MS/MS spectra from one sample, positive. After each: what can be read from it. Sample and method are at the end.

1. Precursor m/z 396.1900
mz:69.070 ab:3
mz:81.070 ab:4 [C6H9+]
mz:85.029 ab:5 [C4H5O2+]
mz:95.086 ab:3
mz:97.101 ab:4
mz:107.086 ab:7 [C8H11+]
mz:111.117 ab:5 [C8H15+]
mz:121.101 ab:8 [C9H13+]
mz:131.049 ab:4 [C9H7O+]
mz:139.112 ab:41 [C9H15O+]
mz:141.018 ab:4
mz:149.096 ab:8 [C10H13O+]
mz:157.122 ab:44 [C9H17O2+]
mz:167.107 ab:15 [C10H15O2+]
mz:185.117 ab:20 [C10H17O3+]
mz:203.128 ab:100 [C10H19O4+]
mz:204.131 ab:5
mz:220.097 ab:48 [C12H14NO3+]
Which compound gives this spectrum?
Ion formula probably C22H26N3O4+. Another ion of the same compound would help confirm this. (p = 0.55). Retention 160 s.

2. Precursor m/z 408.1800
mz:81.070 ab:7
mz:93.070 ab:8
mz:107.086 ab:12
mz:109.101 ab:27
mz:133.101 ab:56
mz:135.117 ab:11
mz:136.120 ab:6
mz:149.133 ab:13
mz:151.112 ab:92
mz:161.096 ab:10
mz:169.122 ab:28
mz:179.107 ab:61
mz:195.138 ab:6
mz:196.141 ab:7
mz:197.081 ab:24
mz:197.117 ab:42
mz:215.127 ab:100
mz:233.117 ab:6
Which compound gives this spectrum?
Tentative formulas, best first: C24H26NO5+ 0.72; C16H30N3O7S+ 0.11. The first would be C24H25NO5 as [M+H]+. Assuming C24H26NO5+: fragments: 233.117 C14H17O3+, 215.127 C11H19O4+, 197.117 C11H17O3+, 197.081 C10H13O4+, 195.138 C12H19O2+, 179.107 C11H15O2+, 169.122 C10H17O2+, 161.096 C11H13O+, 151.112 C10H15O+, 149.133 C11H17+, 135.117 C10H15+, 133.101 C10H13+, 109.101 C8H13+, 107.086 C8H11+, 93.070 C7H9+, 81.070 C6H9+. Retention 167 s.

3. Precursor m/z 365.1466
mz:79.055 ab:10 [C6H7+]
mz:81.070 ab:13 [C6H9+]
mz:91.054 ab:14 [C7H7+]
mz:93.070 ab:19 [C7H9+]
mz:95.086 ab:8 [C7H11+]
mz:105.070 ab:14 [C8H9+]
mz:107.086 ab:9 [C8H11+]
mz:117.070 ab:15 [C9H9+]
mz:119.086 ab:21 [C9H11+]
mz:131.086 ab:19 [C10H11+]
mz:133.101 ab:25 [C10H13+]
mz:145.101 ab:8 [C11H13+]
mz:155.107 ab:10 [C9H15O2+]
mz:159.117 ab:21 [C12H15+]
mz:173.133 ab:10 [C13H17+]
mz:219.138 ab:9 [C14H19O2+]
mz:283.136 ab:100
mz:301.146 ab:30
Which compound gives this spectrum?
Ion formula probably C19H22N2NaO4+. Another ion of the same compound would help confirm this. (p = 0.82). Retention 138 s.

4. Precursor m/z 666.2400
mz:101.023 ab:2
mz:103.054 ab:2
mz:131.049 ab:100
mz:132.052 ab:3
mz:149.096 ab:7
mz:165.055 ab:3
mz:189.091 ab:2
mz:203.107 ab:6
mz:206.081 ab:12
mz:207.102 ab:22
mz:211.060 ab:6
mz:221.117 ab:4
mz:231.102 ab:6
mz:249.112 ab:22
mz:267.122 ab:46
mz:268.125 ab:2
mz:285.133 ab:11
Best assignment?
Tentative formulas, best first: C31H40NO15+ 0.58. The first would be C31H36O15 as [M+NH4]+. Assuming C31H40NO15+: fragment formulas: 285.133 C14H21O6+, 267.122 C14H19O5+, 249.112 C14H17O4+, 231.102 C14H15O3+, 221.117 C13H17O3+, 211.060 C10H11O5+, 207.102 C12H15O3+, 206.081 C11H12NO3+, 203.107 C13H15O2+, 149.096 C10H13O+, 131.049 C9H7O+. Retention 157 s.

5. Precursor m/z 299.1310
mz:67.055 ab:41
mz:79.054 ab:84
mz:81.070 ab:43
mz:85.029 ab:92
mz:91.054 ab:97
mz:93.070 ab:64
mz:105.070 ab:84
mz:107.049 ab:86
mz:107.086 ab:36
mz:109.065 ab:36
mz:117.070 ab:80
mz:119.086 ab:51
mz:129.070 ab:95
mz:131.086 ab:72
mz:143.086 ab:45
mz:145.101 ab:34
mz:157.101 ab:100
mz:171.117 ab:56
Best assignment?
Fragments with one fitting formula: 171.117 C13H15+, 157.101 C12H13+, 145.101 C11H13+, 143.086 C11H11+, 131.086 C10H11+, 129.070 C10H9+, 119.086 C9H11+, 117.070 C9H9+, 107.086 C8H11+, 105.070 C8H9+, 93.070 C7H9+, 91.054 C7H7+, 85.029 C4H5O2+, 81.070 C6H9+, 79.054 C6H7+, 67.055 C5H7+. Tentative formulas, best first: C18H20ClN2+ 0.38. Retention 150 s.

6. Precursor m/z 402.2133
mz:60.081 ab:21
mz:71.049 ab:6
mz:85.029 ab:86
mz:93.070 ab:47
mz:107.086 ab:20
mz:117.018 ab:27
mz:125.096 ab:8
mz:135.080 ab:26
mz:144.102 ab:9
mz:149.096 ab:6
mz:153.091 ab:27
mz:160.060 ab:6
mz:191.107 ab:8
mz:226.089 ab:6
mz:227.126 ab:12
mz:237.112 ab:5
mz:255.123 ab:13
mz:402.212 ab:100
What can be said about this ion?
Fragments with one fitting formula: 149.096 C10H13O+, 107.086 C8H11+, 93.070 C7H9+, 85.029 C4H5O2+, 71.049 C4H7O+, 60.081 C3H10N+. Tentative formulas, best first: C19H32NO8+ 0.44. Retention 147 s.

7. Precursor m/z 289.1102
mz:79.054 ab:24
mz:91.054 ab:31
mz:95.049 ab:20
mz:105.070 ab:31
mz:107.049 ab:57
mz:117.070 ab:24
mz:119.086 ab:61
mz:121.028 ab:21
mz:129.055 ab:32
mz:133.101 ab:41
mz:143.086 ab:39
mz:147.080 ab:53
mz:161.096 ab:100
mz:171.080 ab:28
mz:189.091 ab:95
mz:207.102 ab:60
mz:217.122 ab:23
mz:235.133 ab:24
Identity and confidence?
Tentative formulas, best first: C13H21O5S+ 0.89. The first would be C13H20O5S as [M+H]+. Assuming C13H21O5S+: main product ions: 207.102 C12H15O3+, 189.091 C12H13O2+, 171.080 C12H11O+, 161.096 C11H13O+, 147.080 C10H11O+, 143.086 C11H11+, 133.101 C10H13+, 129.055 C6H9O3+, 121.028 C7H5O2+, 119.086 C9H11+, 117.070 C9H9+, 107.049 C7H7O+, 105.070 C8H9+, 95.049 C6H7O+, 91.054 C7H7+, 79.054 C6H7+. Retention 156 s.

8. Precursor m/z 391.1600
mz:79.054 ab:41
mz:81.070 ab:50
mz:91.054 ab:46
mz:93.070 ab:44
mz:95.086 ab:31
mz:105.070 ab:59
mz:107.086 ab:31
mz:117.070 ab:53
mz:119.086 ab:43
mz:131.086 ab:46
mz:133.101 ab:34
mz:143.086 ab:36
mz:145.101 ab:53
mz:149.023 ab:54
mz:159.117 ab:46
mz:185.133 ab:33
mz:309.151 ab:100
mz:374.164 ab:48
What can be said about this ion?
Fragments with one fitting formula: 159.117 C12H15+, 145.101 C11H13+, 143.086 C11H11+, 133.101 C10H13+, 131.086 C10H11+, 119.086 C9H11+, 117.070 C9H9+, 107.086 C8H11+, 105.070 C8H9+, 95.086 C7H11+, 93.070 C7H9+, 91.054 C7H7+, 81.070 C6H9+, 79.054 C6H7+. Retention 152 s.

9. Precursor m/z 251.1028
mz:60.045 ab:10 [C2H6NO+]
mz:70.029 ab:11 [C3H4NO+]
mz:88.039 ab:41 [C3H6NO2+]
mz:94.065 ab:38 [C6H8N+ (*c1ccccc1N)]
mz:120.044 ab:9 [C7H6NO+ (*C(=O)c1ccccc1N)]
mz:130.050 ab:18 [C5H8NO3+ (*CC(NC(C)=O)C(=O)O)]
mz:135.044 ab:100 [C8H7O2+]
mz:136.076 ab:5 [C8H10NO+ (*CC(=O)c1ccccc1N)]
mz:146.060 ab:73 [C9H8NO+]
mz:148.076 ab:6 [C9H10NO+]
mz:150.055 ab:8 [C8H8NO2+]
mz:158.045 ab:24 [C6H8NO4+ (*C(=O)CC(NC(C)=O)C(=O)O)]
mz:163.087 ab:4 [C9H11N2O+ (loss of C3H4O3)]
mz:174.055 ab:48 [C10H8NO2+ (loss of C2H7NO2)]
mz:176.071 ab:5 [C10H10NO2+ (loss of C2H5NO2)]
mz:177.055 ab:7 [C10H9O3+ (loss of C2H6N2O)]
mz:192.066 ab:22 [C10H10NO3+ (*C(CC(=O)c1ccccc1N)C(=O)O)]
mz:210.076 ab:5 [C10H12NO4+ (loss of C2H3N)]
What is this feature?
Likely 2-acetamido-4-(2-aminophenyl)-4-oxobutanoic acid, CC(=O)NC(CC(=O)c1ccccc1N)C(=O)O (C12H14N2O4, [M+H]+). Likely class: Organooxygen compounds. (p = 0.84). Retention 128 s.
Candidates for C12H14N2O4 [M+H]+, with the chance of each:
- 2-acetamido-4-(2-aminophenyl)-4-oxobutanoic acid, CC(=O)NC(CC(=O)c1ccccc1N)C(=O)O: 0.84
- something else: 0.16

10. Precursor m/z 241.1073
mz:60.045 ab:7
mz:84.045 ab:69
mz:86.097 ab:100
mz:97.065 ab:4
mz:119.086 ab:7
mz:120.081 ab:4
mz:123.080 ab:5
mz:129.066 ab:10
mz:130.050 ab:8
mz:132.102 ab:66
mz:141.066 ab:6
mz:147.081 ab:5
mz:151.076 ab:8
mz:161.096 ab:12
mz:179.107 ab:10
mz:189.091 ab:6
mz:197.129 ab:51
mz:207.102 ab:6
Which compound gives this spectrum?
Fragments with one fitting formula: 119.086 C9H11+, 86.097 C5H12N+, 84.045 C4H6NO+, 60.045 C2H6NO+. Retention 116 s.

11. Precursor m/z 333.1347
mz:85.029 ab:26 [C4H5O2+]
mz:91.054 ab:30 [C7H7+]
mz:93.070 ab:20 [C7H9+]
mz:105.070 ab:27 [C8H9+]
mz:119.086 ab:22 [C9H11+]
mz:131.086 ab:22 [C10H11+]
mz:133.065 ab:22 [C9H9O+]
mz:133.101 ab:100 [C10H13+]
mz:134.105 ab:19
mz:145.101 ab:20 [C11H13+]
mz:147.117 ab:29 [C11H15+]
mz:169.101 ab:16 [C13H13+]
mz:173.096 ab:16 [C12H13O+]
mz:187.112 ab:20 [C13H15O+]
mz:193.122 ab:42 [C12H17O2+]
mz:215.107 ab:18 [C14H15O2+]
mz:233.117 ab:16 [C14H17O3+]
mz:315.125 ab:48
Which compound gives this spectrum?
C18H21O6+; most likely C18H20O6 as [M+H]+. No structure assigned. This scan alone may not settle the call. (p = 0.73). Retention 147 s.

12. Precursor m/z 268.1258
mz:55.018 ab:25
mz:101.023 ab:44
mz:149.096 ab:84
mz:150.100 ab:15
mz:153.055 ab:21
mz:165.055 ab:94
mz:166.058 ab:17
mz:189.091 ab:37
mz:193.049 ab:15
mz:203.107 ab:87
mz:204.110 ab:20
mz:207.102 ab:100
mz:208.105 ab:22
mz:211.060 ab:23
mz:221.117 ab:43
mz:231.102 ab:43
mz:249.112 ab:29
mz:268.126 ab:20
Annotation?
Reads as calcium adduct ion (CaC9H26NO3S+). (p = 0.52). Retention 162 s.

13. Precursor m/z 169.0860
mz:67.055 ab:14 [C5H7+]
mz:79.054 ab:15 [C6H7+ (loss of C3H6O3)]
mz:81.070 ab:43 [C6H9+ (loss of C3H4O3)]
mz:91.054 ab:11 [C7H7+ (loss of C2H6O3)]
mz:95.086 ab:57 [C7H11+ (loss of C2H2O3)]
mz:97.065 ab:9 [C6H9O+ (loss of C3H4O2)]
mz:100.076 ab:50
mz:105.070 ab:15 [C8H9+ (loss of CH2O2 + H2O)]
mz:109.065 ab:81 [C7H9O+ (loss of C2H4O2)]
mz:109.101 ab:21
mz:123.080 ab:100 [C8H11O+ (loss of CH2O2)]
mz:123.117 ab:13
mz:125.060 ab:23 [C7H9O2+ (loss of C2H4O)]
mz:133.101 ab:9
mz:137.060 ab:81 [C8H9O2+ (loss of CH4O)]
mz:151.039 ab:75
mz:151.075 ab:37 [C9H11O2+ (loss of H2O)]
mz:169.086 ab:28 [precursor]
Best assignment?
C9H13O3+; most likely C9H12O3 as [M+H]+. No structure assigned. This scan alone may not settle the call. (p = 0.84). Retention 141 s.

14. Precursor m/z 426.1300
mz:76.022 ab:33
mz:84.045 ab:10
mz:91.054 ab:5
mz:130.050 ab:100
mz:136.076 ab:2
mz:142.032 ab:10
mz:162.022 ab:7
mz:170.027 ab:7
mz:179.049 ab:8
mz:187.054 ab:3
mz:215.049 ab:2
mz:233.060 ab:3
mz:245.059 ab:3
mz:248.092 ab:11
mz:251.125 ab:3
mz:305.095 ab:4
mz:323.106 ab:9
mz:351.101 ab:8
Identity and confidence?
Fragments with one fitting formula: 130.050 C5H8NO3+, 91.054 C7H7+, 84.045 C4H6NO+. Retention 134 s.

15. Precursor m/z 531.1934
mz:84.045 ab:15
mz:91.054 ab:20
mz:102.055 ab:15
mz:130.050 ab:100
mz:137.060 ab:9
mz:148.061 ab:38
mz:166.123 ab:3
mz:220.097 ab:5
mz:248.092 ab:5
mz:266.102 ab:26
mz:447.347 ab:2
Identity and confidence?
Fragments with one fitting formula: 130.050 C5H8NO3+, 102.055 C4H8NO2+, 91.054 C7H7+, 84.045 C4H6NO+. Tentative formulas, best first: C21H31N4O12+ 0.20. Retention 126 s.

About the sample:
Sample origin: Homo sapiens
MS platform: Q Exactive
Material: urine
Method: C18 positive ESI, Q Exactive
Extract: methanol
Clinical group: healthy
Project: Amerindians UrbanizationGradient
Tags: feces, urine, skin, urban
